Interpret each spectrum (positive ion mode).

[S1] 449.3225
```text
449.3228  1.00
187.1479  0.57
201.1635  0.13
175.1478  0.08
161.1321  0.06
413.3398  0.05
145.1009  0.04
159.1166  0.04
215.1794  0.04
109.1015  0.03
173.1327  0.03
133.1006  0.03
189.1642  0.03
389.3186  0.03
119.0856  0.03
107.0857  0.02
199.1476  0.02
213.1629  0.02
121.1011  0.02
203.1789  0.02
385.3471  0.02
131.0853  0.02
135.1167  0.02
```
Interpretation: Fragments with one fitting formula: 173.1327 C13H17+, 161.1321 C12H17+, 159.1166 C12H15+, 145.1009 C11H13+, 133.1006 C10H13+, 109.1015 C8H13+. Eluted at 7.2 min.

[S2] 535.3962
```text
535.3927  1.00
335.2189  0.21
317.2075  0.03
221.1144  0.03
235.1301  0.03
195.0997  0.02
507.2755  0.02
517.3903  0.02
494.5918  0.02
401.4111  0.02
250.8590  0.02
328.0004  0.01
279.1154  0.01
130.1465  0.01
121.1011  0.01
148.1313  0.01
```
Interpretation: No annotation. Eluted at 7.2 min.

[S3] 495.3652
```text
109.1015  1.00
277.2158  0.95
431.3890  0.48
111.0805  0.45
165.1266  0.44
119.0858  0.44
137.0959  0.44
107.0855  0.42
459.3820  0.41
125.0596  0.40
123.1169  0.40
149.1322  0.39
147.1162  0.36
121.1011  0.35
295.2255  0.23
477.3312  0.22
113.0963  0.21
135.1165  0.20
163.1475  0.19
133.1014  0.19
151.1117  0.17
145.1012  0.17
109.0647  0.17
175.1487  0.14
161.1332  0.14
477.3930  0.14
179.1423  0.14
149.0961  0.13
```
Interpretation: Fragments with one fitting formula: 163.1475 C12H19+, 161.1332 C12H17+, 149.1322 C11H17+, 147.1162 C11H15+, 145.1012 C11H13+, 135.1165 C10H15+, 133.1014 C10H13+, 123.1169 C9H15+, 119.0858 C9H11+, 113.0963 C7H13O+, 111.0805 C7H11O+, 109.1015 C8H13+, 107.0855 C8H11+. Eluted at 7.2 min.

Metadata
Organisms in the study include: Homo sapiens, Felis catus
MS platform: qExactive
Sample metadata: method: C18 reversed phase, positive mode, QExactive, data-dependent MS/MS; extract: 70% methanol swab extract
Dataset: Fermentation Festival Samples GNPS
MassIVE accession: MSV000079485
